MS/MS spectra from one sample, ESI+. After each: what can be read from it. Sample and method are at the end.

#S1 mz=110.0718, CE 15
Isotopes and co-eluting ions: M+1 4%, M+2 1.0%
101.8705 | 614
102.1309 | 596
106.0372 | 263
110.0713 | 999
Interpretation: Best ion formula, uncertain: C5H8N3+. May be an in-source fragment. Some main peaks are unassigned, so the spectrum may be mixed. Retention time: 606 s.

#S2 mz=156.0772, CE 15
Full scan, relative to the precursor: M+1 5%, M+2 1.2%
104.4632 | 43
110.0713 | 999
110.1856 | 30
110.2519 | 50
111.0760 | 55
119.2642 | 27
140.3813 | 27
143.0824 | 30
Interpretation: Best ion formula, uncertain: C6H10N3O2+. Estimated probability 0.51. Retention time: 607 s.
Possible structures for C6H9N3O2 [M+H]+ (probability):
- Cc1ncc(N)n1CC(=O)O (in silico), p=13%
- not listed, p=87%
Peaks:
- m/z 110.0713 C5H8N3+ (loss of CH2O2)

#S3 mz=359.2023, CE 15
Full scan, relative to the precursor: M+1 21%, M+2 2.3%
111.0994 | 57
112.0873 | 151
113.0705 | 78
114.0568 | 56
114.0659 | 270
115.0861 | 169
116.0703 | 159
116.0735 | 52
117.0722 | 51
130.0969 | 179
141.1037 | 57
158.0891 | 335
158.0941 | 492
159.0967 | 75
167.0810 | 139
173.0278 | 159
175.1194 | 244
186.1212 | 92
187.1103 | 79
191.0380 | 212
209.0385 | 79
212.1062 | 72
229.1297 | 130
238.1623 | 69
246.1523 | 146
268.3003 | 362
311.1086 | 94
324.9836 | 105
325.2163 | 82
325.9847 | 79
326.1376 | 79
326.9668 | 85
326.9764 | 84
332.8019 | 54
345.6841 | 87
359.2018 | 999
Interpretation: Likely formula C14H26N6O5 ([M+H]+, ion C14H27N6O5+). This scan alone may not settle the call. Estimated probability 0.85. Retention time: 608 s.
Peaks:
- m/z 112.0873 C5H10N3+
- m/z 113.0705 C5H9N2O+
- m/z 114.0659 C4H8N3O+
- m/z 115.0861 C5H11N2O+
- m/z 116.0703 C5H10NO2+
- m/z 130.0969 C5H12N3O+
- m/z 167.0810 C8H11N2O2+
- m/z 175.1194 C6H15N4O2+
- m/z 187.1103 C11H13N3+•
- m/z 229.1297 C9H17N4O3+
- m/z 359.2018 C14H27N6O5+ (precursor)

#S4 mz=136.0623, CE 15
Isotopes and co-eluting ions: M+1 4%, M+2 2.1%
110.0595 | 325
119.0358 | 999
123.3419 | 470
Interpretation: The ion is C5H6N5+. This scan alone may not settle the call. Estimated probability 0.95. Retention time: 608 s.
Peaks:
- m/z 110.0595 C4H6N4+•
- m/z 119.0358 C5H3N4+ (loss of NH3)

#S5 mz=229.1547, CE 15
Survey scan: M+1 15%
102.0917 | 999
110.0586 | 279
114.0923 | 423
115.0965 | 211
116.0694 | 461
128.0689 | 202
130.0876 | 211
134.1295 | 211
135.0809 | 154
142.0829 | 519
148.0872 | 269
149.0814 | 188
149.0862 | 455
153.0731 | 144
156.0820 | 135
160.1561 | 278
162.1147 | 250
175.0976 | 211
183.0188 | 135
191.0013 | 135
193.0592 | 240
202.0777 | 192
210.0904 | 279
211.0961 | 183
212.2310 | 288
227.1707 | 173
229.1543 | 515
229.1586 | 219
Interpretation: The ion is C11H21N2O3+. This scan alone may not settle the call. Retention time: 612 s.

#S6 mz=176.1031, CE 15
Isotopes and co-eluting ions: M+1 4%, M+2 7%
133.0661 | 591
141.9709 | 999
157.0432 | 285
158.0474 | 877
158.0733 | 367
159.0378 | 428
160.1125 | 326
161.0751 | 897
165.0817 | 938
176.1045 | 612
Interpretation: The ion is C6H14N3O3+. This scan alone may not settle the call. Some main peaks are unassigned, so the spectrum may be mixed. Retention time: 613 s.

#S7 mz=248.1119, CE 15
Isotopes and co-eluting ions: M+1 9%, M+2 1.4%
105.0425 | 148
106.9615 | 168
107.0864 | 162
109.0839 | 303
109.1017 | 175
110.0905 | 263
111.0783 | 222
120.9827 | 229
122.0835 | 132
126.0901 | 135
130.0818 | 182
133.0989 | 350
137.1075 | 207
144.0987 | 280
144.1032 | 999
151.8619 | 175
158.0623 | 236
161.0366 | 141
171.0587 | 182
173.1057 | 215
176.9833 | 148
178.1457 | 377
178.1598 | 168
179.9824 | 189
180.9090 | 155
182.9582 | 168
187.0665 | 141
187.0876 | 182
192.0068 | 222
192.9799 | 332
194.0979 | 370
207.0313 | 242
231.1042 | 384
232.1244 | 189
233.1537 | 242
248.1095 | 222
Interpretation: Best ion formula, uncertain: C10H18NO6+. This scan alone may not settle the call. Some main peaks are unassigned, so the spectrum may be mixed. Retention time: 619 s.

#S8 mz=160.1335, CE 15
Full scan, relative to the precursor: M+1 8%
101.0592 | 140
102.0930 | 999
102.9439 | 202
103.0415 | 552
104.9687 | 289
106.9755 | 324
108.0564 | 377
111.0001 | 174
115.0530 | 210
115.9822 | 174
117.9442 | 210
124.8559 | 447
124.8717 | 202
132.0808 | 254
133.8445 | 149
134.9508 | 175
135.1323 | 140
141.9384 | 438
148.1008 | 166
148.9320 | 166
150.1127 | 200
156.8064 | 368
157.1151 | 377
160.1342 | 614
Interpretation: The ion is C8H18NO2+. This scan alone may not settle the call. Some main peaks are unassigned, so the spectrum may be mixed. Retention time: 623 s.

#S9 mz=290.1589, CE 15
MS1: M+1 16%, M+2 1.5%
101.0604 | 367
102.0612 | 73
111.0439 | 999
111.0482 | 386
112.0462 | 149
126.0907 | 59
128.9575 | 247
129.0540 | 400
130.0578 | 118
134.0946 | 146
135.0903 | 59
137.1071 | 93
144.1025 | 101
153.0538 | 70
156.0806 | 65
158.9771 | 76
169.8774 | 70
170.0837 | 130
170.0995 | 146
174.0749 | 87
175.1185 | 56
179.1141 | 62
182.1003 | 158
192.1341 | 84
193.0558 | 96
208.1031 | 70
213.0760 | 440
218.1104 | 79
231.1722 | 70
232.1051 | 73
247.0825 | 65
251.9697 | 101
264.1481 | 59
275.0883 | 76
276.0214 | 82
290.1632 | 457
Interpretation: Best ion formula, uncertain: C13H24NO6+. Estimated probability 0.60. Retention time: 624 s.
Peaks:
- m/z 101.0604 C5H9O2+
- m/z 111.0439 C6H7O2+
- m/z 126.0907 C7H12NO+
- m/z 129.0540 C6H9O3+
- m/z 144.1025 C7H14NO2+
- m/z 153.0538 C8H9O3+
- m/z 156.0806 C11H10N+
- m/z 213.0760 C10H13O5+ (loss of C3H11NO)
- m/z 290.1632 C13H24NO6+ (precursor)

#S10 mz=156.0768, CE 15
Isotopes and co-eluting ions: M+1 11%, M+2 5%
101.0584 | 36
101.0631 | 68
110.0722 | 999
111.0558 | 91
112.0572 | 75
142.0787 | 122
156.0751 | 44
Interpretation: Best ion formula, uncertain: C6H10N3O2+. Estimated probability 0.73. Retention time: 625 s.
Possible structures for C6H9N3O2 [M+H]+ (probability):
- histidine, NC(Cc1c[nH]cn1)C(=O)O, p=11%
- Cc1ncc(N)n1CC(=O)O (in silico), p=7%
- 2-amino-1,3-diazabicyclo[3.2.0]hept-2-ene-7-carboxylic acid, NC1=NCC2CC(C(=O)O)N12, p=5%
- not listed, p=77%
Peaks:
- m/z 110.0722 C5H8N3+ (loss of CH2O2)
- m/z 111.0558 C5H7N2O+ (loss of CH3NO)

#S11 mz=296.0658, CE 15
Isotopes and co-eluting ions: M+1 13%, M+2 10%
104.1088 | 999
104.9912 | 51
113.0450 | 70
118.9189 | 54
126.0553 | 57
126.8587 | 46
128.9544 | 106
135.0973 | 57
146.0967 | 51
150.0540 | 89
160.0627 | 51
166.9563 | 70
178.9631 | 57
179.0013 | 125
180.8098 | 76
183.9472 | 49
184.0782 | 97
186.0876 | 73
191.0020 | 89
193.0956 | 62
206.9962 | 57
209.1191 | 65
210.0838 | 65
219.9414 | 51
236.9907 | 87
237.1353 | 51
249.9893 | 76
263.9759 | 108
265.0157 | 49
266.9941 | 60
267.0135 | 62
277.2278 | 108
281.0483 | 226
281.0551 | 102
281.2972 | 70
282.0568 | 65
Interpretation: The ion is C8H20KNO6P+. This ion alone may not settle the call. Some main peaks are unassigned, so the spectrum may be mixed. Retention time: 636 s.

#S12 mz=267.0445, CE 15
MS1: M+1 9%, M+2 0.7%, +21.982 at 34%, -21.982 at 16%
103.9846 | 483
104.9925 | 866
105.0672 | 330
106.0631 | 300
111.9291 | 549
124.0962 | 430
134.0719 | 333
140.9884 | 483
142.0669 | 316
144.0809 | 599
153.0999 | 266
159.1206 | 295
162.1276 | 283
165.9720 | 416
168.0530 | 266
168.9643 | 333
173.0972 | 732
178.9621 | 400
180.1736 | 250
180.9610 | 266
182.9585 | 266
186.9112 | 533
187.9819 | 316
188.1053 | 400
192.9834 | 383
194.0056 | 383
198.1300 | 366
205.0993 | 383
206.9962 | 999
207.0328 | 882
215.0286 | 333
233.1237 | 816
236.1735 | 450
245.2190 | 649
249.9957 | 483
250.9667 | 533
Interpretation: Neutral losses: C6H10O5 to 104.9925. Low-mass fragments fit 144.0809 C10H10N+. No confident formula. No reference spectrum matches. Retention time: 644 s.

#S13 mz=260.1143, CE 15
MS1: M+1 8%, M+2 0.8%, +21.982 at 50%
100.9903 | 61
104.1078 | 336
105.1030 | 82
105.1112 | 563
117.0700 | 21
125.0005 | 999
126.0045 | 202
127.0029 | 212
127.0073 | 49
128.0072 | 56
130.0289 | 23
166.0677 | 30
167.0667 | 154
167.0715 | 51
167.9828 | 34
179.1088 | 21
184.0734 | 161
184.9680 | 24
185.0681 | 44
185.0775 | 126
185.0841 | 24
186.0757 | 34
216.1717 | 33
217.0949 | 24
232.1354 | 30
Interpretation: Low-mass fragments fit 127.0029 C5H3O4+, 105.1030 C4H13N2O+, 104.1078 C5H14NO+. Commonly read as 104.1078 (choline), though other structures fit. No confident formula. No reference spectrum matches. Retention time: 645 s.

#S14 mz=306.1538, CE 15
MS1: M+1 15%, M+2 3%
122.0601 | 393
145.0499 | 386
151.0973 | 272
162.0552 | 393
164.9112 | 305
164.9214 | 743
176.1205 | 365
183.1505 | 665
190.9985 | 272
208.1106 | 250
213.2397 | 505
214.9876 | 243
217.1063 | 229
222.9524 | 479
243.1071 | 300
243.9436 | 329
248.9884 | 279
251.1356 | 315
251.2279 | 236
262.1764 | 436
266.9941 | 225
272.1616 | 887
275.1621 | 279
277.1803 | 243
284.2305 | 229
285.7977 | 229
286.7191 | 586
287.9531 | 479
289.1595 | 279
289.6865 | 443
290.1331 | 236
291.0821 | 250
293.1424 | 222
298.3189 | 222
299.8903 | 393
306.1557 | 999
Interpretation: The ion is C13H24NO7+. This scan alone may not settle the call. Some main peaks are unassigned, so the spectrum may be mixed. Retention time: 651 s.

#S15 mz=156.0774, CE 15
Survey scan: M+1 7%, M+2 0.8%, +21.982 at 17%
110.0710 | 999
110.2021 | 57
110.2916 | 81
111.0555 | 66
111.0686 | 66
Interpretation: C6H9N3O2, seen as [M+H]+; assigned to histidine, NC(Cc1c[nH]cn1)C(=O)O. Estimated probability 0.91. Retention time: 652 s.
Possible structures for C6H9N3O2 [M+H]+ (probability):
- histidine, NC(Cc1c[nH]cn1)C(=O)O, p=91%
- not listed, p=9%
Peaks:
- m/z 110.0710 C5H8N3+ histidine immonium
- m/z 111.0555 C5H7N2O+ (loss of CH3NO)

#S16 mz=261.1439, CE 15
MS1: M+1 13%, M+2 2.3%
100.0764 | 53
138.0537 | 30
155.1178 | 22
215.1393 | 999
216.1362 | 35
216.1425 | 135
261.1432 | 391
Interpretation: Likely formula C11H20N2O5 ([M+H]+, ion C11H21N2O5+). Estimated probability 0.75. Retention time: 660 s.
Peaks:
- m/z 100.0764 C5H10NO+
- m/z 215.1393 C10H19N2O3+ (loss of CH2O2)
- m/z 261.1432 C11H21N2O5+ (precursor)

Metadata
Instrument: Waters SYNAPT G2-S
